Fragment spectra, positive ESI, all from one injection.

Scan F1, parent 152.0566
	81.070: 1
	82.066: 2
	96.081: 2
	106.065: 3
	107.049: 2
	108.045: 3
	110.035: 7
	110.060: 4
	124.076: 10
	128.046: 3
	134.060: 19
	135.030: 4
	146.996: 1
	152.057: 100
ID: Composition C5H6N5O+; not identified further. RT 0.4 min.

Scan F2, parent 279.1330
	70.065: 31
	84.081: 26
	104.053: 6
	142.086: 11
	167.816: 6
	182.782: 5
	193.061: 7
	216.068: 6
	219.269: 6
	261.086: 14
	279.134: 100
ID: Tentative composition C14H19N2O4+. A better scan would help confirm this. Confidence 0.74. RT 0.5 min.
Structure candidates for C14H18N2O4 [M+H]+, most likely first: tyrosyl-proline, NC(Cc1ccc(O)cc1)C(=O)N1CCCC1C(=O)O: 0.10; other: 0.90
Assigned peaks: 279.134 C14H19N2O4+ (precursor); 193.061 C9H9N2O3+ loss of C5H10O; 142.086 C7H12NO2+; 84.081 C5H10N+; 70.065 C4H8N+

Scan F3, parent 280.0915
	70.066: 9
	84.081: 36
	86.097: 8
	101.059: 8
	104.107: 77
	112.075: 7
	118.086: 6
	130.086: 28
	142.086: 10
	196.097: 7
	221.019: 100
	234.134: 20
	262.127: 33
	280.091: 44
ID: Likely Glycero-3-phosphocholine, C[N+](C)(C)CCOP(=O)([O-])OCC(O)CO (C8H20NO6P, [M+Na]+). Confidence 0.80. RT 0.3 min.
Structure candidates for C8H20NO6P [M+Na]+, most likely first: Glycero-3-phosphocholine, C[N+](C)(C)CCOP(=O)([O-])OCC(O)CO: 0.80; other: 0.20
Assigned peaks: 280.091 C8H20NNaO6P+ (precursor); 221.019 C5H11NaO6P+ loss of C3H9N; 142.086 C7H12NO2+; 130.086 C6H12NO2+; 118.086 C5H12NO2+; 112.075 C6H10NO+; 104.107 C5H14NO+ choline; 101.059 C5H9O2+; 86.097 C5H12N+; 84.081 C5H10N+; 70.066 C4H8N+

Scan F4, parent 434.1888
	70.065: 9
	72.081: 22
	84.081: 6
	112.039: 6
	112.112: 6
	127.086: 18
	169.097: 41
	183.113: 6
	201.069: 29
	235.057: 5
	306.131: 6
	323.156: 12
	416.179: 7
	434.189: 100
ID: Ion C17H32N5O4S2+, likely [M+H]+ of C17H31N5O4S2; structure open. Confidence 0.87. RT 0.4 min.
Assigned peaks: 434.189 C17H32N5O4S2+ (precursor); 416.179 C17H30N5O3S2+ loss of H2O; 323.156 C12H27N4O2S2+; 306.131 C12H24N3O2S2+; 183.113 C9H15N2O2+; 169.097 C8H13N2O2+; 127.086 C6H11N2O+; 112.112 C7H14N+; 112.039 C5H6NO2+; 84.081 C5H10N+; 72.081 C4H10N+; 70.065 C4H8N+

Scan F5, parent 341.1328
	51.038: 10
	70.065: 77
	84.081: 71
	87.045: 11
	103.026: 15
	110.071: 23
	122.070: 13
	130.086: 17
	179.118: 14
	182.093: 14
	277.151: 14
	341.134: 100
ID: By mass alone: 130.086 C6H12NO2+, 110.071 C5H8N3+, 87.045 C4H7O2+, 84.081 C5H10N+, 70.065 C4H8N+. RT 0.4 min.

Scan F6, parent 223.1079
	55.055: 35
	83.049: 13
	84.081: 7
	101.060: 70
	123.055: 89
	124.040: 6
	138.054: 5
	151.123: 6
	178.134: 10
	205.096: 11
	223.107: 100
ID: Tentatively 5-(3-carbamoylpyridin-1-ium-1-yl)pentanoic acid, NC(=O)c1ccc[n+](CCCCC(=O)O)c1 (C11H15N2O3, [M]+). Confidence 0.52. RT 0.3 min.
Structure candidates for C11H15N2O3 [M]+, most likely first: 5-(3-carbamoylpyridin-1-ium-1-yl)pentanoic acid, NC(=O)c1ccc[n+](CCCCC(=O)O)c1: 0.52; 5-(4-carbamoylpyridin-1-ium-1-yl)pentanoic acid, NC(=O)c1cc[n+](CCCCC(=O)O)cc1: 0.12; other: 0.36
Assigned peaks: 223.107 C11H15N2O3+ (precursor); 205.096 C11H13N2O2+ loss of H2O; 151.123 C9H15N2+ loss of C2O3; 138.054 C7H8NO2+ loss of C4H7NO; 124.040 C6H6NO2+ loss of C5H9NO; 123.055 C6H7N2O+; 101.060 C5H9O2+; 84.081 C5H10N+; 83.049 C5H7O+; 55.055 C4H7+

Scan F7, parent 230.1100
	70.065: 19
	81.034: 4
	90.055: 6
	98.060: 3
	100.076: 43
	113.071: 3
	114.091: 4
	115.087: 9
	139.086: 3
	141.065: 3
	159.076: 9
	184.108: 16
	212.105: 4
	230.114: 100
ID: By mass alone: 115.087 C5H11N2O+, 100.076 C5H10NO+, 90.055 C3H8NO2+, 70.065 C4H8N+. RT 0.4 min.

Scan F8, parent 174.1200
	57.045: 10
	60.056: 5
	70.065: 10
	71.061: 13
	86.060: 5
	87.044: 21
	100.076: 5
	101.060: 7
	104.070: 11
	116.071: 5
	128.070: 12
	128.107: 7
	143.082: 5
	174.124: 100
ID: Unassigned. RT 0.4 min.

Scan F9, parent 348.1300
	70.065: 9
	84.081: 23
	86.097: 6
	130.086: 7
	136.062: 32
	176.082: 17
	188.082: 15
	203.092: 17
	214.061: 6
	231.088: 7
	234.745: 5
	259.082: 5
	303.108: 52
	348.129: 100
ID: Formula candidates: C15H18N5O5+ 0.79. Top candidate: [M+H]+ of C15H17N5O5. Under C15H18N5O5+: fragment formulas: 303.108 C14H15N4O4+, 259.082 C12H11N4O3+, 231.088 C11H11N4O2+, 214.061 C11H8N3O2+, 203.092 C10H11N4O+, 188.082 C10H10N3O+, 176.082 C9H10N3O+, 136.062 C5H6N5+, 130.086 C6H12NO2+, 86.097 C5H12N+, 84.081 C5H10N+, 70.065 C4H8N+. Precursor loses CH3NO to 303.108. RT 0.4 min.

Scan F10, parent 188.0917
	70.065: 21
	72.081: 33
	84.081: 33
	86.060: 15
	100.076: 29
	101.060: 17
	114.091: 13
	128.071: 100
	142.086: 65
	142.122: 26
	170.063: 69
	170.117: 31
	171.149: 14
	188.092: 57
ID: Ion C8H14NO4+, likely [M+H]+ of C8H13NO4; structure open. Confidence 0.87. RT 0.4 min.
Assigned peaks: 188.092 C8H14NO4+ (precursor); 142.086 C7H12NO2+ loss of CH2O2; 128.071 C6H10NO2+ loss of C2H4O2; 114.091 C6H12NO+ loss of C2H2O3; 101.060 C5H9O2+ loss of C3H5NO2; 100.076 C5H10NO+ loss of C3H4O3; 86.060 C4H8NO+; 84.081 C5H10N+; 72.081 C4H10N+; 70.065 C4H8N+

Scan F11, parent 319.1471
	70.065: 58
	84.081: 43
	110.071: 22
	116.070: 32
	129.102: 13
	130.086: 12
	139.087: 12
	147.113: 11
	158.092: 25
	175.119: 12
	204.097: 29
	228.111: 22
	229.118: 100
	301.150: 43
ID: By mass alone: 158.092 C6H12N3O2+, 147.113 C6H15N2O2+, 130.086 C6H12NO2+, 116.070 C5H10NO2+, 110.071 C5H8N3+, 84.081 C5H10N+, 70.065 C4H8N+. RT 0.3 min.

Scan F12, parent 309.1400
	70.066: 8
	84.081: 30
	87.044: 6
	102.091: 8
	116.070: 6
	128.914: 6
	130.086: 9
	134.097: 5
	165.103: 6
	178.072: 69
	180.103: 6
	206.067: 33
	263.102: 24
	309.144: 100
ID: By mass alone: 165.103 C9H13N2O+, 134.097 C9H12N+, 130.086 C6H12NO2+, 116.070 C5H10NO2+, 102.091 C5H12NO+, 87.044 C4H7O2+, 84.081 C5H10N+, 70.066 C4H8N+. RT 0.5 min.

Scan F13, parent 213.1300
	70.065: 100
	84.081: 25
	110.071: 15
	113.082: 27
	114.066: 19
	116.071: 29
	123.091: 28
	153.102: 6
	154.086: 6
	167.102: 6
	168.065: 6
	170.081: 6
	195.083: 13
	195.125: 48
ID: Unknown. RT 0.4 min.

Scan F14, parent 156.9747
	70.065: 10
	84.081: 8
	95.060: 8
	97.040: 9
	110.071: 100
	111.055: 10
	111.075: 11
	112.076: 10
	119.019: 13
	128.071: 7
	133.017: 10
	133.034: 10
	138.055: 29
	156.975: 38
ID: No confident match or formula. RT 0.3 min.

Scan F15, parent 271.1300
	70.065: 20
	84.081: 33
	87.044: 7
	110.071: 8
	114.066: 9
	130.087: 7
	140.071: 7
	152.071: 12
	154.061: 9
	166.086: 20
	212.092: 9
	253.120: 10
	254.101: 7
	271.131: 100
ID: Precursor loses H2O to 253.120. By mass alone: 152.071 C8H10NO2+, 140.071 C7H10NO2+, 130.087 C6H12NO2+, 110.071 C5H8N3+, 87.044 C4H7O2+, 84.081 C5H10N+, 70.065 C4H8N+. RT 0.4 min.

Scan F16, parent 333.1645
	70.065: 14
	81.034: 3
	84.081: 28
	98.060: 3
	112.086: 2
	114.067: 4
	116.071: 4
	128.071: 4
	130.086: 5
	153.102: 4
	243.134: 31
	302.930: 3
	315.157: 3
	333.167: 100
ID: Tentative composition C14H25N2O7+. A better scan would help confirm this. Confidence 0.76. RT 0.3 min.
Assigned peaks: 333.167 C14H25N2O7+ (precursor); 243.134 C11H19N2O4+ loss of C3H6O3; 153.102 C8H13N2O+; 130.086 C6H12NO2+; 128.071 C6H10NO2+; 116.071 C5H10NO2+; 98.060 C5H8NO+; 84.081 C5H10N+; 81.034 C5H5O+; 70.065 C4H8N+

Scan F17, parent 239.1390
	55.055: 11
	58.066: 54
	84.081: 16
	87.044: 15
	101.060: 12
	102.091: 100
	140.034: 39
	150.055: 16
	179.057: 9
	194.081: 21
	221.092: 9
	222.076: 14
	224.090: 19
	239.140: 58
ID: Ion C12H19N2O3+, likely [M+H]+ of C12H18N2O3; structure open. A better scan would help confirm this. Confidence 0.84. RT 0.4 min.
Assigned peaks: 239.140 C12H19N2O3+ (precursor); 194.081 C10H12NO3+ loss of C2H7N; 150.055 C8H8NO2+ loss of C4H11NO; 140.034 C6H6NO3+ loss of C6H13N; 102.091 C5H12NO+; 101.060 C5H9O2+; 87.044 C4H7O2+; 84.081 C5H10N+; 58.066 C3H8N+; 55.055 C4H7+

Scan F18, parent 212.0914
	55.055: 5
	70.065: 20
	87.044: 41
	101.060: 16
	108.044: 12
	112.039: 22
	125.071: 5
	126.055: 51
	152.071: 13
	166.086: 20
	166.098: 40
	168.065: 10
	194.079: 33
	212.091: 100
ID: Ion C10H14NO4+, likely [M+H]+ of C10H13NO4; structure open. Confidence 0.76. RT 0.4 min.
Structure candidates for C10H13NO4 [M+H]+, most likely first: 4-[2-formyl-5-(hydroxymethyl)pyrrol-1-yl]butanoic acid, O=Cc1ccc(CO)n1CCCC(=O)O: 0.14; other: 0.86
Assigned peaks: 212.091 C10H14NO4+ (precursor); 168.065 C8H10NO3+ loss of C2H4O; 166.086 C9H12NO2+ loss of CH2O2; 152.071 C8H10NO2+ loss of C2H4O2; 126.055 C6H8NO2+ loss of C4H6O2; 112.039 C5H6NO2+; 108.044 C6H6NO+; 101.060 C5H9O2+; 87.044 C4H7O2+; 70.065 C4H8N+; 55.055 C4H7+

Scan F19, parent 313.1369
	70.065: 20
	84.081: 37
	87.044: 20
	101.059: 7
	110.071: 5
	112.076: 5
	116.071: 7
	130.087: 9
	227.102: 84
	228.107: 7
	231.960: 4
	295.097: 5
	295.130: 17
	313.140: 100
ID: By mass alone: 130.087 C6H12NO2+, 116.071 C5H10NO2+, 112.076 C6H10NO+, 110.071 C5H8N3+, 101.059 C5H9O2+, 87.044 C4H7O2+, 84.081 C5H10N+, 70.065 C4H8N+. RT 0.4 min.

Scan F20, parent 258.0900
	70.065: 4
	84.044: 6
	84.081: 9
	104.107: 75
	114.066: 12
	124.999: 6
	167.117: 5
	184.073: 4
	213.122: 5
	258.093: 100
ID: Formula candidates: C10H16N3O3S+ 0.41. By mass alone: 114.066 C4H8N3O+, 104.107 C5H14NO+, 84.081 C5H10N+, 84.044 C4H6NO+, 70.065 C4H8N+. RT 0.3 min.

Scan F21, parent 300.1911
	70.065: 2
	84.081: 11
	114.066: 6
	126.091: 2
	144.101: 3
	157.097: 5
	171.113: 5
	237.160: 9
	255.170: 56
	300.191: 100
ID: Tentative composition C14H26N3O4+. A better scan would help confirm this. Confidence 0.70. RT 0.4 min.
Assigned peaks: 300.191 C14H26N3O4+ (precursor); 255.170 C13H23N2O3+ loss of CH3NO; 237.160 C13H21N2O2+ loss of CH5NO2; 171.113 C8H15N2O2+; 157.097 C7H13N2O2+; 144.101 C7H14NO2+; 126.091 C7H12NO+; 114.066 C4H8N3O+; 84.081 C5H10N+; 70.065 C4H8N+

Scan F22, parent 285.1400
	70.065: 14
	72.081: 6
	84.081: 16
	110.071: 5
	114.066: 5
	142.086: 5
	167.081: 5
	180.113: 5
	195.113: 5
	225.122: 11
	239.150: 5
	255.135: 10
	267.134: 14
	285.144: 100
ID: By mass alone: 84.081 C5H10N+, 72.081 C4H10N+, 70.065 C4H8N+. RT 0.4 min.

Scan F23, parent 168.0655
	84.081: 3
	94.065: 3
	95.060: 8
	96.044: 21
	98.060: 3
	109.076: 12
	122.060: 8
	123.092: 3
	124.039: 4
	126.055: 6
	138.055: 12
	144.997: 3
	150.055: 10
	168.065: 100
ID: Tentative composition C8H10NO3+. Confidence 0.70. RT 0.3 min.
Assigned peaks: 168.065 C8H10NO3+ (precursor); 150.055 C8H8NO2+ loss of H2O; 138.055 C7H8NO2+ loss of CH2O; 126.055 C6H8NO2+ loss of C2H2O; 124.039 C6H6NO2+ loss of C2H4O; 122.060 C7H8NO+ loss of CH2O2; 98.060 C5H8NO+ loss of C3H2O2; 96.044 C5H6NO+ loss of C3H4O2; 94.065 C6H8N+ loss of C2H2O3; 84.081 C5H10N+ loss of C3O3

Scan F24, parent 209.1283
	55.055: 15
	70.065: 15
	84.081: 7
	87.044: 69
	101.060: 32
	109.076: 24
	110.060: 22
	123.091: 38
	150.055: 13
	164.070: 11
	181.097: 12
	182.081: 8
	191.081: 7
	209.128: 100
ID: Tentative composition C11H17N2O2+. Confidence 0.78. RT 0.4 min.
Assigned peaks: 209.128 C11H17N2O2+ (precursor); 181.097 C9H13N2O2+ loss of C2H4; 164.070 C9H10NO2+ loss of C2H7N; 150.055 C8H8NO2+ loss of C3H9N; 123.091 C7H11N2+ loss of C4H6O2; 110.060 C6H8NO+ loss of C5H9NO; 109.076 C6H9N2+; 101.060 C5H9O2+; 87.044 C4H7O2+; 84.081 C5H10N+; 70.065 C4H8N+; 55.055 C4H7+

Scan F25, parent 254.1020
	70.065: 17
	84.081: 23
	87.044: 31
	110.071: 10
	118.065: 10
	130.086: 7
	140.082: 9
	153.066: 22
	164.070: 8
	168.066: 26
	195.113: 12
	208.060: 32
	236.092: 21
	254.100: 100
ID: Formula candidates: C12H16NO5+ 0.92. Top candidate: [M+H]+ of C12H15NO5. Under C12H16NO5+: fragment formulas: 236.092 C12H14NO4+, 208.060 C10H10NO4+, 168.066 C8H10NO3+, 164.070 C9H10NO2+, 130.086 C6H12NO2+, 118.065 C8H8N+, 87.044 C4H7O2+, 84.081 C5H10N+, 70.065 C4H8N+. Precursor loses H2O to 236.092, C2H6O to 208.060. RT 0.5 min.

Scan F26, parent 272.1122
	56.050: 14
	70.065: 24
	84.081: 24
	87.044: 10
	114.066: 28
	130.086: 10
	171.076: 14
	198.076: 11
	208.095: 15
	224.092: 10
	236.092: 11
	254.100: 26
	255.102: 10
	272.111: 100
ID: Precursor loses 2 H2O to 236.092. By mass alone: 130.086 C6H12NO2+, 114.066 C4H8N3O+, 87.044 C4H7O2+, 84.081 C5H10N+, 70.065 C4H8N+, 56.050 C3H6N+. RT 0.3 min.

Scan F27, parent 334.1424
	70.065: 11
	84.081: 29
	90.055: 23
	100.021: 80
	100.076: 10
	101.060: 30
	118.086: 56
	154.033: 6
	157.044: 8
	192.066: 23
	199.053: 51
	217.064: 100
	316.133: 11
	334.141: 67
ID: Formula candidates: C13H24N3O5S+ 0.80. Top candidate: [M+H]+ of C13H23N3O5S. Under C13H24N3O5S+: assigned ions: 316.133 C13H22N3O4S+, 217.064 C8H13N2O3S+, 199.053 C8H11N2O2S+, 192.066 C10H10NO3+, 157.044 C6H9N2OS+, 154.033 C7H8NOS+, 118.086 C5H12NO2+, 101.060 C5H9O2+, 100.076 C5H10NO+, 100.021 C4H6NS+, 90.055 C3H8NO2+, 84.081 C5H10N+, 70.065 C4H8N+. Precursor loses H2O to 316.133. RT 0.5 min.

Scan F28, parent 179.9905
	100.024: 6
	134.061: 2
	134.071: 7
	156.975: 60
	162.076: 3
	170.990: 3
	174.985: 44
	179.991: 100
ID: Reads as inorganic or metal-containing ion. Confidence 0.80. RT 0.3 min.

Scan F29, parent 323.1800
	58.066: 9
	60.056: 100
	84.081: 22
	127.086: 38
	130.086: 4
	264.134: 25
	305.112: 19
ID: By mass alone: 127.086 C6H11N2O+, 84.081 C5H10N+, 58.066 C3H8N+. RT 0.4 min.

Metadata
Organism: Mus musculus
Instrument: Q Exactive
Sample metadata: time: day 48; material: feces; latitude and longitude as deposited: 40.10 N, 107.25 W; strain: C57BL/6N; method: C18 reverse phase, positive mode, Q Exactive; treatment: heat-killed Mycobacterium vaccae immunization (vs vehicle); social defeat: SHC; setting: normal light:dark cycle
Data set: ONR Primary - Stool
Tags: GNPS, stool, sleep, metabolomics
